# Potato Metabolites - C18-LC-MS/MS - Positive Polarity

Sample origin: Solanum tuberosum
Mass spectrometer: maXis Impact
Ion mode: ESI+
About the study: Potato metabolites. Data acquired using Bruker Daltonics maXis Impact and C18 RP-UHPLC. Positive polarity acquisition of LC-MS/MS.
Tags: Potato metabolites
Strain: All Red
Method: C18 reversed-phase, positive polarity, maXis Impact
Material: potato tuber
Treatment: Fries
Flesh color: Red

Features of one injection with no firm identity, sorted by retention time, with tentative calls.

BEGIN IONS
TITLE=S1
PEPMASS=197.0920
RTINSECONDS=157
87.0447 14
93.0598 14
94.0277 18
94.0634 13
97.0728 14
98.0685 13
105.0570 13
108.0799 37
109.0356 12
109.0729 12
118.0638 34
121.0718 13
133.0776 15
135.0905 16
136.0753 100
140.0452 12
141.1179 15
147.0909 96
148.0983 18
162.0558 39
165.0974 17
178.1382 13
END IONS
Ion C9H13N2O3+, likely [M+H]+ of C9H12N2O3; structure open.

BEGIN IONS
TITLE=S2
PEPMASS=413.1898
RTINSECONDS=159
117.0353 10
150.0897 12
163.0389 100 C9H7O3+
164.0390 17
165.0412 7
167.1189 8 C9H15N2O+
180.1015 12 C10H14NO2+
197.1244 7
198.1157 10
202.0420 11
208.0926 7
217.1347 10 C13H17N2O+
219.0753 22 C11H11N2O3+
225.1247 8 C11H17N2O3+
234.1141 16 C13H16NO3+
259.1639 9 C12H23N2O4+
271.1410 8
275.1425 7
286.1340 11
307.1245 7
329.1477 44 C18H21N2O4+ (CH8O4 lost)
349.1352 8
END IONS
Ion C19H29N2O8+, likely [M+H]+ of C19H28N2O8; structure open. A better scan would help confirm this.
Possible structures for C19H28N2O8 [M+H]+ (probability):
O=C(C=Cc1ccc(O)c(O)c1)NCCCCNCC(=O)C(O)C(O)C(O)CO (in silico), p=0.15
something else, p=0.85

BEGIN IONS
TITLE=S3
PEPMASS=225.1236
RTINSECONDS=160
85.0788 7
94.0426 7
105.0460 7
106.0617 9
107.0634 9
108.0394 6
119.0862 6 C9H11+
120.0803 9 C8H10N+
133.0739 10
134.0934 10
135.0920 7 C8H11N2+ (C3H6O3 lost)
136.0751 10 C8H10NO+ (C3H7NO2 lost)
143.0701 7 C7H11O3+ (C4H6N2 lost)
145.0805 8
146.0841 9
147.0589 9
161.1071 100 C10H13N2+ (CH2O2 + H2O lost)
162.1109 20
180.0746 9
182.1001 7
189.1374 6
207.1142 27 C11H15N2O2+ (H2O lost)
END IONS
Ion C11H17N2O3+, likely [M+H]+ of C11H16N2O3; structure open.

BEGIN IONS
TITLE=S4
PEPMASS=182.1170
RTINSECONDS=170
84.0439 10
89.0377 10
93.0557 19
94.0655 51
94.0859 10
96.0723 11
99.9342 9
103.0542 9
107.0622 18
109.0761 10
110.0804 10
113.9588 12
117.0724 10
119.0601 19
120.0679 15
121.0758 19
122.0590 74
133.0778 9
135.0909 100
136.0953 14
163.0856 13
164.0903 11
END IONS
Ion C10H16NO2+, likely [M+H]+ of C10H15NO2; structure open. Much of the strong signal is not assigned to this ion.

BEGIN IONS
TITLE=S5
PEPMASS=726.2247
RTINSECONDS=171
135.0445 3
163.0388 100 C9H7O3+
164.0423 12
355.1031 14 C16H19O9+
356.1059 4
622.0285 3
END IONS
Ion C32H40NO18+, likely [M+NH4]+ of C32H36O18; structure open. A better scan would help confirm this.

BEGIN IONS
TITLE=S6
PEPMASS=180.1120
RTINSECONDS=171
91.0604 6
93.0424 6
94.0652 13 C6H8N+ (C3H6N2O lost)
95.0499 7 C6H7O+ (C3H7N3 lost)
103.0592 7
107.0624 26
108.0433 6 C6H6NO+ (C3H8N2 lost)
109.0742 6
119.0655 7
120.0681 10 C7H8N2+•
121.0764 13 C7H9N2+ (C2H5NO lost)
122.0603 24 C7H8NO+ (C2H6N2 lost)
122.0829 6
135.0916 100 C8H11N2+ (CH3NO lost)
136.0713 6
136.0970 26
137.1062 6 C8H13N2+ (HNCO lost)
145.1117 6
148.0625 8
149.0834 9
162.0926 6
163.0868 20 C9H11N2O+ (NH3 lost)
END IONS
Ion C9H14N3O+, likely [M+H]+ of C9H13N3O; structure open.

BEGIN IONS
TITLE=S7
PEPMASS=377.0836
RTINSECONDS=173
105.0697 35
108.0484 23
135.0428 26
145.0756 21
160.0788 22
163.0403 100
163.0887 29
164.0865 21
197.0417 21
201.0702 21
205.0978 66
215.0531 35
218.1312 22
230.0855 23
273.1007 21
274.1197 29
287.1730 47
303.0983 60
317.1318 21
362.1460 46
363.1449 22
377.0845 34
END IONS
Fragments with one fitting formula: 145.0756 C9H9N2+, 105.0697 C8H9+. Tentative formulas, best first: C17H18ClN4O2S+ 0.23. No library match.

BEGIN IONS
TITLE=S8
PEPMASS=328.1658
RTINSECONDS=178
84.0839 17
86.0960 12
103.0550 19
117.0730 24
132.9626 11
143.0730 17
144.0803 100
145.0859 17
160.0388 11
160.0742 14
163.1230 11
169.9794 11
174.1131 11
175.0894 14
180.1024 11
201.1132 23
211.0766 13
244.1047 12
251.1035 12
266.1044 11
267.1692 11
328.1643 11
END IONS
Tentative formulas, best first: C18H22N3O3+ 0.64. The first would be C18H21N3O3 as [M+H]+. If C18H22N3O3+: main product ions: 211.0766 C14H11O2+, 180.1024 C10H14NO2+, 174.1131 C8H16NO3+, 163.1230 C10H15N2+, 160.0388 C9H6NO2+, 144.0803 C10H10N+, 103.0550 C8H7+, 86.0960 C5H12N+. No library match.

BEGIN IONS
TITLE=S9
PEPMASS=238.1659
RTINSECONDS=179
92.0498 11 C6H6N+
107.0601 15 C6H7N2+
108.0681 12 C6H8N2+•
108.0895 13
109.0778 17
109.0999 12 C8H13+
124.9913 16
132.0425 13
132.0668 11
135.0904 29 C8H11N2+
142.9983 18
146.0283 16
146.0844 34 C9H10N2+•
150.0999 11
159.0928 24 C10H11N2+ (CH9N3O lost)
161.1073 100 C10H13N2+ (CH7N3O lost)
163.0384 16
165.1034 12 C9H13N2O+ (C2H7N3 lost)
179.1175 92 C10H15N2O+ (CH5N3 lost)
180.1210 21
191.1071 16
203.1246 14
END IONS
Ion formula probably C11H20N5O+.
Possible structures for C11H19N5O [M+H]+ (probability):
Argvalin, CC(C)c1ncc(CCCN=C(N)N)[nH]c1=O, p=0.38
something else, p=0.62

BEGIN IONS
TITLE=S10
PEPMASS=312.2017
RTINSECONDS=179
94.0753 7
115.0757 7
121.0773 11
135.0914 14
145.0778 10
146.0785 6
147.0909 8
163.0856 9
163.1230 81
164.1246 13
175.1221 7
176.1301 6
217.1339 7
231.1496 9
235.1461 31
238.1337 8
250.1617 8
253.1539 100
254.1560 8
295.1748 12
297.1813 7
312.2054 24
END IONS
Mass differences fit NH3 to 295.1748. Fragments with one fitting formula: 135.0914 C8H11N2+. Formula: undetermined. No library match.

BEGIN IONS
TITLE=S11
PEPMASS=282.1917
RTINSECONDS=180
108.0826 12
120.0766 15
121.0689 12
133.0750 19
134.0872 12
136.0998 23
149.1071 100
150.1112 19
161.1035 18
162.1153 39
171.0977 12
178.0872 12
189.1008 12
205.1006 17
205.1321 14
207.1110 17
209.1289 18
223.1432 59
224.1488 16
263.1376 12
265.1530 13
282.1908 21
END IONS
Fragments with one fitting formula: 149.1071 C9H13N2+. Tentative formulas, best first: C13H24N5O2+ 0.12. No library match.

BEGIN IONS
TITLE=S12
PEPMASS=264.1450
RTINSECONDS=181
98.0608 11 C5H8NO+
108.0446 16 C6H6NO+
117.0673 8
120.0815 11 C8H10N+
120.1082 8
121.0788 9
135.0533 30 C5H5N5+•
135.0906 9 C8H11N2+
137.0728 7
144.0786 9
160.0886 8
163.0504 92 C8H7N2O2+
163.1004 9
164.0531 12
177.0995 12
181.0618 11
204.1145 12 C11H14N3O+ (CH4N2O lost)
205.0973 100 C11H13N2O2+ (CH5N3 lost)
206.0993 9
221.1270 9
222.1247 8 C11H16N3O2+ (CH2N2 lost)
264.1486 12 C12H18N5O2+ (precursor)
END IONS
Ion formula probably C12H18N5O2+.

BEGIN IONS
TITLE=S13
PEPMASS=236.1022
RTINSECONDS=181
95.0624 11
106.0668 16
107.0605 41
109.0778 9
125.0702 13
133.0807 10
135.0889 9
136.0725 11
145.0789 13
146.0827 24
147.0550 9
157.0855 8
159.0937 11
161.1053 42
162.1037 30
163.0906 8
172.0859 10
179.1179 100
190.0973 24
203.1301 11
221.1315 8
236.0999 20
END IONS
Ion formula C11H14N3O3+; adduct and structure open. A better scan would help confirm this. Much of the strong signal is not assigned to this ion.

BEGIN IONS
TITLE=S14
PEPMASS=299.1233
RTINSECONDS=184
131.0648 15
135.0575 13
136.0377 16
148.0757 31 C9H10NO+
150.0530 18
150.0927 24
166.0848 25
174.0933 16
175.0839 15
176.0695 34 C10H10NO2+
178.0853 58 C10H12NO2+
185.0688 13 C8H11NO4+•
194.0812 100 C10H12NO3+
195.0844 18
204.0664 16 C11H10NO3+ (C2H9NO3 lost)
209.0912 18 C10H13N2O3+ (C3H6O3 lost)
221.0962 20
222.0768 79 C11H12NO4+ (C2H7NO2 lost)
223.0765 16
236.0950 19
246.0738 38
264.0882 22 C13H14NO5+ (H2O + NH3 lost)
END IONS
Ion formula probably C13H19N2O6+.

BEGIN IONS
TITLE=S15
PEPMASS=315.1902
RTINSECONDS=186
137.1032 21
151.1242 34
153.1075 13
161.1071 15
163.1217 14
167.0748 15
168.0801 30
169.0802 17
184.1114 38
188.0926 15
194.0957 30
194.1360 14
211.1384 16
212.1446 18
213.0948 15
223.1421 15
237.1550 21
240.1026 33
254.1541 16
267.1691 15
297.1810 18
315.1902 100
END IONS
[M+H]+ of C19H26N2S; best candidate, uncertain: pergolide, CCCN1CC(CSC)CC2c3cccc4[nH]cc(c34)CC21.

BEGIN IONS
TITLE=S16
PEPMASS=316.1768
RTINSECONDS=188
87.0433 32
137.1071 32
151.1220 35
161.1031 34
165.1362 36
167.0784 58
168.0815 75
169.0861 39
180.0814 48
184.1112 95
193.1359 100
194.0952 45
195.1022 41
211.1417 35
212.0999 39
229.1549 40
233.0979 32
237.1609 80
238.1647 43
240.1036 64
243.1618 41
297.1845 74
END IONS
Fragments with one fitting formula: 137.1071 C8H13N2+, 87.0433 C4H7O2+. Formula: undetermined. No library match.

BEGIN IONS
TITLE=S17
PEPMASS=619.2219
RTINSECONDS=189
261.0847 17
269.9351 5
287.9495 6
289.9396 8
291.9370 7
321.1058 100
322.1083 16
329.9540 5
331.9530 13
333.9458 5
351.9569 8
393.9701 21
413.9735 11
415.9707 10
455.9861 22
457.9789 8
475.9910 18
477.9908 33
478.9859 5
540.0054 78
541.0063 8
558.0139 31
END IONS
Ion formula probably C26H36N4NaO12+. Another ion of the same compound would help confirm this. Much of the strong signal is not assigned to this ion.

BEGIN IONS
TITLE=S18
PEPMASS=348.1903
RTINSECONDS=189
103.0537 18 C8H7+
105.0672 17
121.0632 100 C6H7N3+•
137.0844 19 C8H11NO+•
150.0901 14 C9H12NO+
164.0882 14
174.1037 17
175.0834 15
183.0672 27 C12H9NO+•
193.0974 52 C10H13N2O2+
210.1231 16 C10H16N3O2+
211.1054 89
228.1358 24
249.1099 15 C12H15N3O3+•
250.9334 15
263.1450 17
302.1558 18
313.1567 29 C18H21N2O3+ (H2O + NH3 lost)
331.1646 100 C18H23N2O4+ (NH3 lost)
346.1535 14
346.1798 17
348.1908 88 C18H26N3O4+ (precursor)
END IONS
Ion formula probably C18H26N3O4+. A better scan would help confirm this.

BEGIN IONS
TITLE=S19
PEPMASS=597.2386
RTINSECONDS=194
178.0839 20
194.0815 19 C10H12NO3+
196.0990 14 C13H12N2+•
204.0635 11
221.0921 28 C11H13N2O3+
222.0763 78 C11H12NO4+
223.0806 15
224.0804 8
228.0650 8 C13H10NO3+
236.0931 21 C12H14NO4+
239.1033 100 C11H15N2O4+
240.1084 23
246.0760 30 C13H12NO4+
247.0808 11
263.1042 24 C13H15N2O4+
264.0872 91 C13H14NO5+
265.0925 11
281.1124 11 C13H17N2O5+
298.1669 7
299.1250 78 C13H19N2O6+
300.1233 15 C17H18NO4+
301.1273 7
END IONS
Ion formula probably C26H37N4O12+.

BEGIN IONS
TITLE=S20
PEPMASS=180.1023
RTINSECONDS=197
91.0522 18
93.0715 8
102.0484 7
103.0541 56 C8H7+ (C2H7NO2 lost)
104.0610 15 C8H8+•
107.0630 8
108.0806 7 C7H10N+ (C3H4O2 lost)
110.0596 5 C6H8NO+ (C4H6O lost)
111.0925 7
118.0631 6
119.0667 11
120.0806 100 C8H10N+ (C2H4O2 lost)
121.0690 18
121.0829 27
123.1210 6
133.0767 10
135.0929 11
144.0836 7
145.0782 5
149.1086 6
164.0874 7
172.0807 8
END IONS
Ion C10H14NO2+, likely [M+H]+ of C10H13NO2; structure open.
Possible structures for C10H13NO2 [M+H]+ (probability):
Methyl l-phenylalaninate, COC(=O)C(N)Cc1ccccc1, p=0.10
something else, p=0.90

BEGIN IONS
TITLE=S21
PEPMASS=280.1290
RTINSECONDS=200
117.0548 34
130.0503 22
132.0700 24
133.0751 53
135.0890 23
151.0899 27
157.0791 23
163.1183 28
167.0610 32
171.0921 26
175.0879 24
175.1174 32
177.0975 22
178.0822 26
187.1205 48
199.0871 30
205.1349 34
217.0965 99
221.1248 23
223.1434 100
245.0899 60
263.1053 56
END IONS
Ion formula probably C13H18N3O4+. This spectrum alone may not be enough to confirm it.

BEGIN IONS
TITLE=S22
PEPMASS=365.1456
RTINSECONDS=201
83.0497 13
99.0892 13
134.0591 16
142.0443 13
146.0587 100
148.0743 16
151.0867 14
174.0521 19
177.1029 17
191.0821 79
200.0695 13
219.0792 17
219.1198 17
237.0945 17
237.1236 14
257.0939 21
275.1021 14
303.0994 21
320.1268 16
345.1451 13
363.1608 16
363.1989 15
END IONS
Fragments with one fitting formula: 83.0497 C5H7O+. Tentative formulas, best first: C16H21N4O6+ 0.15. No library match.
